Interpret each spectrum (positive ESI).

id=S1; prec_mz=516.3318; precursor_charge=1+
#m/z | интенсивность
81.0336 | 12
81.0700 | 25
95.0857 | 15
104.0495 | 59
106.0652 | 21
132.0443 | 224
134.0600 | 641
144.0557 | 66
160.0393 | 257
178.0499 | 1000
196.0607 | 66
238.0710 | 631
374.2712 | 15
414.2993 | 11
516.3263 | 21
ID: Formula candidates: C30H46NO6+, score 0.84. Under C30H46NO6+: assigned ions: 238.0710 C11H12NO5+, 196.0607 C9H10NO4+, 178.0499 C9H8NO3+, 160.0393 C9H6NO2+, 134.0600 C8H8NO+, 132.0443 C8H6NO+, 104.0495 C7H6N+. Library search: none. Eluted at 562 s.

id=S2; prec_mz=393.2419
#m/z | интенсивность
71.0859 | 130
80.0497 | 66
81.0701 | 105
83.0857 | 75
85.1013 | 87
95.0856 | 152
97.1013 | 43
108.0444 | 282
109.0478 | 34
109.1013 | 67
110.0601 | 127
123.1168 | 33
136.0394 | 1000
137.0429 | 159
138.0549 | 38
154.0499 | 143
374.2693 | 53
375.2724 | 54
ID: Small ions: 154.0499 C7H8NO3+, 110.0601 C6H8NO+, 109.1013 C8H13+, 108.0444 C6H6NO+, 95.0856 C7H11+, 85.1013 C6H13+, 83.0857 C6H11+, 81.0701 C6H9+, 80.0497 C5H6N+, 71.0859 C5H11+. Formula candidates: C18H37N2O5S+, score 0.12. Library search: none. Eluted at 554 s.

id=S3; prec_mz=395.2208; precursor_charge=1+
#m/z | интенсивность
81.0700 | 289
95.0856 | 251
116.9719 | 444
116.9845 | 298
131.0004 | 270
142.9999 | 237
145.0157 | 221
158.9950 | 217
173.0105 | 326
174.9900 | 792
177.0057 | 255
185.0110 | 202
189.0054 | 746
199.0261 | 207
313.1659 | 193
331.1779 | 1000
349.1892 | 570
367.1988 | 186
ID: Small ions: 95.0856 C7H11+, 81.0700 C6H9+. No confident formula. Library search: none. Eluted at 569 s.

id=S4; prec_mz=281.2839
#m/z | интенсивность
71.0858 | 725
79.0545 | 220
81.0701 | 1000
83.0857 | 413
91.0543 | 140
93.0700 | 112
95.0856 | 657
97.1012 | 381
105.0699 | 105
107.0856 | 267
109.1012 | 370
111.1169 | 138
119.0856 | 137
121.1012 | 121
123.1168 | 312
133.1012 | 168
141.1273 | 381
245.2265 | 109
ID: Tentative composition C19H37O+. Eluted at 567 s.
Peak formulas, by exact mass: 71.0858 C5H11+ | 79.0545 C6H7+ | 81.0701 C6H9+ | 83.0857 C6H11+ loss of C13H26O | 93.0700 C7H9+ loss of C12H28O | 95.0856 C7H11+ loss of C12H26O | 97.1012 C7H13+ loss of C12H24O | 107.0856 C8H11+ loss of C11H26O | 109.1012 C8H13+ loss of C11H24O | 111.1169 C8H15+ loss of C11H22O | 141.1273 C9H17O+ loss of C10H20

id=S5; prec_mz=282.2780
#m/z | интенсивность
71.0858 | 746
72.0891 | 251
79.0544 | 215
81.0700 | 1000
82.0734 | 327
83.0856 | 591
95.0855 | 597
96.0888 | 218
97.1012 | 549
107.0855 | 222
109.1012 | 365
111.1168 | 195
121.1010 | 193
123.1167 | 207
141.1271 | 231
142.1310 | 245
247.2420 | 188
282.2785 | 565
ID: Tentative composition C18H36NO+. Eluted at 569 s.
Peak formulas, by exact mass: 71.0858 C5H11+ | 79.0544 C6H7+ | 81.0700 C6H9+ | 83.0856 C6H11+ loss of C12H25NO | 95.0855 C7H11+ loss of C11H25NO | 97.1012 C7H13+ loss of C11H23NO | 107.0855 C8H11+ loss of C10H25NO | 109.1012 C8H13+ loss of C10H23NO | 111.1168 C8H15+ loss of C10H21NO | 141.1271 C9H17O+ loss of C9H19N | 247.2420 C18H31+ loss of H2O + NH3 | 282.2785 C18H36NO+ precursor

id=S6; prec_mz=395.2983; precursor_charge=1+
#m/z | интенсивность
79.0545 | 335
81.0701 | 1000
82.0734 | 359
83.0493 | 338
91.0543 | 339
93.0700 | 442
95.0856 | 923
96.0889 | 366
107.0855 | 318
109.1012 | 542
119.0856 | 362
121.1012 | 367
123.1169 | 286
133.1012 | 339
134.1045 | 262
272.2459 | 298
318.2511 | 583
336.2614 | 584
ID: C23H40NO4+; most likely C23H36O4 as [M+NH4]+. No structure assigned. The selected precursor is its M+1 isotope peak. Eluted at 555 s.

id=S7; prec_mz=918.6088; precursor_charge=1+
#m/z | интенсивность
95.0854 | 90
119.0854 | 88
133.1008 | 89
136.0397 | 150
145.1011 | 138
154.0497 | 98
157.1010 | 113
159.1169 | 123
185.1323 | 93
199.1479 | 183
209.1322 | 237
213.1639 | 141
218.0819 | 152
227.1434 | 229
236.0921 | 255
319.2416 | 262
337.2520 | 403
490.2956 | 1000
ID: Small ions: 159.1169 C12H15+, 157.1010 C12H13+, 154.0497 C7H8NO3+, 145.1011 C11H13+, 119.0854 C9H11+, 95.0854 C7H11+. No confident formula. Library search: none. Eluted at 560 s.

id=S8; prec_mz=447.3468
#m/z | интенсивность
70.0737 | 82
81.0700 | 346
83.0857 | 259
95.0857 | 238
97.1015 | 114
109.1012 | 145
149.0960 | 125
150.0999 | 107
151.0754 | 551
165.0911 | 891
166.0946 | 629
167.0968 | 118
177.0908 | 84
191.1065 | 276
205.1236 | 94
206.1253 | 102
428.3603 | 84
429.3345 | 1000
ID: C28H47O4+; most likely C28H46O4 as [M+H]+. No structure assigned. Eluted at 559 s.
Peak formulas, by exact mass: 81.0700 C6H9+ | 83.0857 C6H11+ | 95.0857 C7H11+ | 97.1015 C7H13+ | 109.1012 C8H13+ | 149.0960 C10H13O+ | 151.0754 C9H11O2+ | 165.0911 C10H13O2+ | 177.0908 C11H13O2+ | 191.1065 C12H15O2+
Possible structures for C28H46O4 [M+H]+ (probability): 13'-Carboxy-gamma-tocopherol, Cc1c(O)cc2c(c1C)OC(C)(CCCC(C)CCCC(C)CCCC(C)C(=O)O)CC2 (0.18) | Cc1c(O)cc(C=CC(C)CCCC(C)CCCC(C)CCCC(C)C(=O)O)c(O)c1C (0.06) | something else (0.76)

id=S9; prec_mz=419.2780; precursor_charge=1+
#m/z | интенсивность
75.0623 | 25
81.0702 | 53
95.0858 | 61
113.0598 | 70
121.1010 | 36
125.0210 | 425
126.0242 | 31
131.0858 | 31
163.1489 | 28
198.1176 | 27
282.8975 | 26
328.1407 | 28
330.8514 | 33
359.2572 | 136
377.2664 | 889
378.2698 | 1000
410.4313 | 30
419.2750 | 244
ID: Losses from the precursor: C2H2O to 377.2664, C2H4O2 to 359.2572. Small ions: 113.0598 C6H9O2+, 95.0858 C7H11+, 81.0702 C6H9+. No confident formula. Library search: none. Eluted at 551 s.

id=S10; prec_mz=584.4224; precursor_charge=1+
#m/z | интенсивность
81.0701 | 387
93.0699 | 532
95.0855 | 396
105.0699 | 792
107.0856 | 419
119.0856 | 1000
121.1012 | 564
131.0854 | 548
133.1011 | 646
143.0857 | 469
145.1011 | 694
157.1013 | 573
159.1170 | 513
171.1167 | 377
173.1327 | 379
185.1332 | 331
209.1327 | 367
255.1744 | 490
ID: Small ions: 173.1327 C13H17+, 171.1167 C13H15+, 159.1170 C12H15+, 157.1013 C12H13+, 145.1011 C11H13+, 143.0857 C11H11+, 131.0854 C10H11+, 119.0856 C9H11+, 107.0856 C8H11+, 105.0699 C8H9+, 95.0855 C7H11+, 93.0699 C7H9+, 81.0701 C6H9+. Formula candidates: C38H54N3O2+, score 0.10. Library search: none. Eluted at 567 s.

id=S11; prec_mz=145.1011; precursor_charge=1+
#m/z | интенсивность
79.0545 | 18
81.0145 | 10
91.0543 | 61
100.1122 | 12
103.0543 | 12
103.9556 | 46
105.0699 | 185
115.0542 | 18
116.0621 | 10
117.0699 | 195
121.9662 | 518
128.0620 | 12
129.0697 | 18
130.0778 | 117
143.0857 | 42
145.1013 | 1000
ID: Composition C11H13+; not identified further. Eluted at 546 s.
Peak formulas, by exact mass: 91.0543 C7H7+ loss of C4H6 | 105.0699 C8H9+ loss of C3H4 | 117.0699 C9H9+ loss of C2H4 | 130.0778 C10H10+• | 145.1013 C11H13+ precursor

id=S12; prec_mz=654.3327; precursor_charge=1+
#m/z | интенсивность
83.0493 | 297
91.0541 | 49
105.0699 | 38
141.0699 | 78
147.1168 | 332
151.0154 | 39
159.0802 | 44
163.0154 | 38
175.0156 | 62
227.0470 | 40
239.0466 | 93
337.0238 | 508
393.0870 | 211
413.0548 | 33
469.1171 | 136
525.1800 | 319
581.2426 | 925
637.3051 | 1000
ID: C33H54NO8P2+; most likely C33H50O8P2 as [M+NH4]+. No structure assigned. Eluted at 566 s.
Peak formulas, by exact mass: 83.0493 C5H7O+ | 91.0541 C7H7+ | 141.0699 C11H9+ | 147.1168 C11H15+ | 159.0802 C11H11O+ | 175.0156 C6H8O4P+ | 227.0470 C10H12O4P+ | 239.0466 C11H12O4P+ | 337.0238 C11H15O8P2+ | 393.0870 C15H23O8P2+ | 469.1171 C21H27O8P2+ loss of C12H27N | 525.1800 C25H35O8P2+ loss of C8H19N | 581.2426 C29H43O8P2+ loss of C4H11N | 637.3051 C33H51O8P2+ loss of NH3
Possible structures for C33H50O8P2 [M+NH4]+ (probability): CC(C)(C)c1ccc(OP2(=O)OCC3(CO2)COP(=O)(Oc2ccc(C(C)(C)C)cc2C(C)(C)C)OC3)c(C(C)(C)C)c1 (0.35) | something else (0.65)

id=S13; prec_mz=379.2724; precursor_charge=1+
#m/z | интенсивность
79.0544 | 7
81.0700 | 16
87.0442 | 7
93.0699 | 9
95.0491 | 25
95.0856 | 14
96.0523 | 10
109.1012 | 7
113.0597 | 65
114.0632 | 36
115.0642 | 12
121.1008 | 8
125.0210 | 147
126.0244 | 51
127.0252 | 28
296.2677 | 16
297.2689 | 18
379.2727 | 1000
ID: Small ions: 113.0597 C6H9O2+, 95.0856 C7H11+, 95.0491 C6H7O+, 93.0699 C7H9+, 81.0700 C6H9+. No confident formula. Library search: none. Eluted at 552 s.

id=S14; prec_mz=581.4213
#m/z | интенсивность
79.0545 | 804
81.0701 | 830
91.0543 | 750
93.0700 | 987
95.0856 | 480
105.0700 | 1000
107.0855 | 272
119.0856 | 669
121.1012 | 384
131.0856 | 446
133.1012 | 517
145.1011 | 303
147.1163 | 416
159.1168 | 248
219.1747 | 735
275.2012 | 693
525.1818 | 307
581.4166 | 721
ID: Formula candidates: C37H57O5+, score 0.77. Under C37H57O5+: peaks explained: 275.2012 C18H27O2+, 219.1747 C15H23O+, 159.1168 C12H15+, 147.1163 C11H15+, 145.1011 C11H13+, 131.0856 C10H11+, 119.0856 C9H11+, 107.0855 C8H11+, 105.0700 C8H9+, 95.0856 C7H11+, 93.0700 C7H9+, 91.0543 C7H7+, 81.0701 C6H9+, 79.0545 C6H7+. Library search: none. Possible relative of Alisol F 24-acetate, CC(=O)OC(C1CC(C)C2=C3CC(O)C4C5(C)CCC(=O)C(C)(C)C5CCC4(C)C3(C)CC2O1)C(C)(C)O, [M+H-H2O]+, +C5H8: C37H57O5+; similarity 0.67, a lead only. Eluted at 565 s.

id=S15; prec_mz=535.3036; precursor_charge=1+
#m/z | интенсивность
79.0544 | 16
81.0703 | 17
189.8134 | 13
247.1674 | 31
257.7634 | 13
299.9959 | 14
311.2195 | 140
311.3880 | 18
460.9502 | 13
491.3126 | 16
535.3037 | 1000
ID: Tentative composition C31H44NaO6+. Eluted at 551 s.
Peak formulas, by exact mass: 79.0544 C6H7+ | 81.0703 C6H9+ | 247.1674 C14H24NaO2+ | 311.2195 C16H32NaO4+ | 491.3126 C30H44NaO4+ loss of CO2 | 535.3037 C31H44NaO6+ precursor

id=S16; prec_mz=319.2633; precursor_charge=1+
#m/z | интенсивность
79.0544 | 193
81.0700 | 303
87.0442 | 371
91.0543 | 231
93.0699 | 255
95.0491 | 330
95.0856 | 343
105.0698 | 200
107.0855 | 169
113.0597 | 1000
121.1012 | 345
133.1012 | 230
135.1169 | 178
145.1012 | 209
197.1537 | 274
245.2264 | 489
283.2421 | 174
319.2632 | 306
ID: A weak lead: FA 21:4, C21H34O2, [M+H]+. Eluted at 564 s.
Peak formulas, by exact mass: 79.0544 C6H7+ | 81.0700 C6H9+ | 87.0442 C4H7O2+ | 91.0543 C7H7+ | 93.0699 C7H9+ | 95.0491 C6H7O+ | 95.0856 C7H11+ | 105.0698 C8H9+ | 107.0855 C8H11+ | 113.0597 C6H9O2+ | 145.1012 C11H13+ loss of C10H22O2 | 197.1537 C12H21O2+ loss of C9H14 | 245.2264 C18H29+ loss of C3H6O2 | 283.2421 C21H31+ loss of 2 H2O | 319.2632 C21H35O2+ precursor

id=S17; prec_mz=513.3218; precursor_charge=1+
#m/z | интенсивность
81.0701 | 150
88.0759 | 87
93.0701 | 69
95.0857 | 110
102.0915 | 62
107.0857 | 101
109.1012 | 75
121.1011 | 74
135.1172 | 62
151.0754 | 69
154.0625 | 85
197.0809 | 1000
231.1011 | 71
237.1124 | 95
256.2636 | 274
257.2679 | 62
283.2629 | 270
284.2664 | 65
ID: Tentative composition C31H45O6+. This ion alone may not settle the call. Eluted at 551 s.
Peak formulas, by exact mass: 81.0701 C6H9+ | 93.0701 C7H9+ | 95.0857 C7H11+ | 107.0857 C8H11+ | 109.1012 C8H13+ | 151.0754 C9H11O2+ | 197.0809 C10H13O4+ | 231.1011 C14H15O3+ | 237.1124 C13H17O4+ | 283.2629 C18H35O2+

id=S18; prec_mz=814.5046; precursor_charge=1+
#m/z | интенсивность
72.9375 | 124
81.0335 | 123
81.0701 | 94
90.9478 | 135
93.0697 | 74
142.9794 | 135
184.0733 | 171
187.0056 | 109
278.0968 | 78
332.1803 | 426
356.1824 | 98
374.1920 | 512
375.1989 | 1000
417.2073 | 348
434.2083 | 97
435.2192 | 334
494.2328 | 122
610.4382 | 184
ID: Small ions: 93.0697 C7H9+, 81.0701 C6H9+, 81.0335 C5H5O+. No confident formula. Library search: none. Eluted at 547 s.

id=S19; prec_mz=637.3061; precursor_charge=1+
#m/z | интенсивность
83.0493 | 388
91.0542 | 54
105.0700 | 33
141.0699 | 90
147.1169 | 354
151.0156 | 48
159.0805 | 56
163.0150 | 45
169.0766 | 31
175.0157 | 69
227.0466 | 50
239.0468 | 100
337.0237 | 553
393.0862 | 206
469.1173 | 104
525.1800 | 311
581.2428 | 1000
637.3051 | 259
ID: Tentative composition C33H51O8P2+. Eluted at 566 s.
Peak formulas, by exact mass: 83.0493 C5H7O+ | 91.0542 C7H7+ | 141.0699 C11H9+ | 147.1169 C11H15+ | 151.0156 C4H8O4P+ | 159.0805 C11H11O+ | 163.0150 C5H8O4P+ | 175.0157 C6H8O4P+ | 227.0466 C10H12O4P+ | 239.0468 C11H12O4P+ | 337.0237 C11H15O8P2+ | 393.0862 C15H23O8P2+ | 469.1173 C21H27O8P2+ loss of C12H24 | 525.1800 C25H35O8P2+ loss of C8H16 | 581.2428 C29H43O8P2+ loss of C4H8 | 637.3051 C33H51O8P2+ precursor
Possible structures for C33H50O8P2 [M+H]+ (probability): CC(C)(C)c1ccc(OP2(=O)OCC3(CO2)COP(=O)(Oc2ccc(C(C)(C)C)cc2C(C)(C)C)OC3)c(C(C)(C)C)c1 (0.31) | something else (0.69)

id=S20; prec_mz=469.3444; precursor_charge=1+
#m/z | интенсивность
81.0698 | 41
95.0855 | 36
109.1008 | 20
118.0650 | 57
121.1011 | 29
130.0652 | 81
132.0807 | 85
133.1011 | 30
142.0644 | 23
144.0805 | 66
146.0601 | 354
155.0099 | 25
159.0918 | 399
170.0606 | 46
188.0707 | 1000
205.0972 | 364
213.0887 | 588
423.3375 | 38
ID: A weak lead: FA 18:1 amide of tryptophan, C29H44N2O3, [M+H]+. Eluted at 557 s.
Peak formulas, by exact mass: 81.0698 C6H9+ | 118.0650 C8H8N+ | 130.0652 C9H8N+ | 132.0807 C9H10N+ | 144.0805 C10H10N+ | 146.0601 C9H8NO+ | 159.0918 C10H11N2+ | 170.0606 C11H8NO+ | 188.0707 C11H10NO2+ | 205.0972 C11H13N2O2+

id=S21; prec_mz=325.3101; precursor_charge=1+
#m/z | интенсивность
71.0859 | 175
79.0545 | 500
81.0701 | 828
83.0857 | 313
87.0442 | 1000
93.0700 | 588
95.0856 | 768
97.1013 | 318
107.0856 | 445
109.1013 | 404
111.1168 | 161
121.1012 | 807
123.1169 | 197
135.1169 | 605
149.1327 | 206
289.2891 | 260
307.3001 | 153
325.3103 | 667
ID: A weak lead: FA 21:1, C21H40O2, [M+H]+. Eluted at 546 s.
Peak formulas, by exact mass: 71.0859 C5H11+ | 79.0545 C6H7+ | 81.0701 C6H9+ | 83.0857 C6H11+ | 87.0442 C4H7O2+ | 93.0700 C7H9+ | 95.0856 C7H11+ | 97.1013 C7H13+ | 107.0856 C8H11+ | 109.1013 C8H13+ | 111.1168 C8H15+ | 149.1327 C11H17+ loss of C10H24O2 | 289.2891 C21H37+ loss of 2 H2O | 307.3001 C21H39O+ loss of H2O | 325.3103 C21H41O2+ precursor

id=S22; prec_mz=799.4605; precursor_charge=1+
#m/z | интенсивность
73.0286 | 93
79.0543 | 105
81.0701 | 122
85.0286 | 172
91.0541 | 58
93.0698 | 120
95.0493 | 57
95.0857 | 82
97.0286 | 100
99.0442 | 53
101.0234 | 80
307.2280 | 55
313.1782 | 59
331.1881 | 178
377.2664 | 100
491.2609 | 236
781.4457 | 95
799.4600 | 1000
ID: Small ions: 101.0234 C4H5O3+, 99.0442 C5H7O2+, 97.0286 C5H5O2+, 95.0857 C7H11+, 95.0493 C6H7O+, 93.0698 C7H9+, 91.0541 C7H7+, 85.0286 C4H5O2+, 81.0701 C6H9+, 79.0543 C6H7+, 73.0286 C3H5O2+. No confident formula. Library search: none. Eluted at 553 s.

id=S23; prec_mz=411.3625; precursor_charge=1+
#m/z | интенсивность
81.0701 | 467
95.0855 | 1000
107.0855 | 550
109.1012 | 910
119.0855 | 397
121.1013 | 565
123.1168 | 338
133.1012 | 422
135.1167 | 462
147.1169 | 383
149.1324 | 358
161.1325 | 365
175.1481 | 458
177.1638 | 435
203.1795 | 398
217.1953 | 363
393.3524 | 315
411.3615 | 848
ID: Losses from the precursor: H2O to 393.3524. Small ions: 161.1325 C12H17+, 149.1324 C11H17+, 147.1169 C11H15+, 119.0855 C9H11+, 109.1012 C8H13+, 107.0855 C8H11+, 95.0855 C7H11+, 81.0701 C6H9+. No confident formula. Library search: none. Eluted at 567 s.

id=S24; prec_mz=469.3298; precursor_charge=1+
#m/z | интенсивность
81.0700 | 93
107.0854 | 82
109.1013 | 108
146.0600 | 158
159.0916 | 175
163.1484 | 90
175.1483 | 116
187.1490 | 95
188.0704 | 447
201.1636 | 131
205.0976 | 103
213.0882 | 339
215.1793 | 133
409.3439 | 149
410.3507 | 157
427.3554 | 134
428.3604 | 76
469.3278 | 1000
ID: C28H46NaO4+; most likely C28H46O4 as [M+Na]+. No structure assigned. Likely class: Prenol lipids. This ion alone may not settle the call. Eluted at 561 s.
Peak formulas, by exact mass: 81.0700 C6H9+ | 107.0854 C8H11+ | 109.1013 C8H13+ | 163.1484 C12H19+ | 175.1483 C13H19+ | 187.1490 C14H19+ | 201.1636 C15H21+ | 213.0882 C12H14NaO2+ | 215.1793 C16H23+ | 469.3278 C28H46NaO4+ precursor

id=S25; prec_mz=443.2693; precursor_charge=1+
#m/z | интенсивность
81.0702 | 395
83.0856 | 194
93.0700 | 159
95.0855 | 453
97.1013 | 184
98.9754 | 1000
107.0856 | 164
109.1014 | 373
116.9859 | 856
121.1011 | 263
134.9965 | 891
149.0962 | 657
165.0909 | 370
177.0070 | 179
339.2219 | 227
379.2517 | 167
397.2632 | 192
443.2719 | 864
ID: Losses from the precursor: CH2O2 to 397.2632. Small ions: 149.0962 C10H13O+, 109.1014 C8H13+, 107.0856 C8H11+, 97.1013 C7H13+, 95.0855 C7H11+, 93.0700 C7H9+, 83.0856 C6H11+, 81.0702 C6H9+. No confident formula. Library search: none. Eluted at 573 s.

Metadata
Organisms in the study include: Homo sapiens, Solanum lycopersicum
MS platform: Q Exactive
Study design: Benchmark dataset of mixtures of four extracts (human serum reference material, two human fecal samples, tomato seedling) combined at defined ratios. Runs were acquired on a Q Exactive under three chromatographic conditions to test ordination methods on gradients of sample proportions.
Preparation in this study: Extraction in 70/30 MeOH/water, Oasis HLB SPE, resuspended with amitriptyline internal standard. UHPLC Kinetex C18 or C18 polar column, water/acetonitrile with formic acid, Q Exactive positive mode, data-dependent MS2.
Run details: group: mixture percent fecal 1_fecal 2_tomato_serum: 40_20_20_20; method: C18-RTshift chromatography, positive mode, Q Exactive; material: mixture of extracts; extract: 70/30 methanol/water, SPE
Title: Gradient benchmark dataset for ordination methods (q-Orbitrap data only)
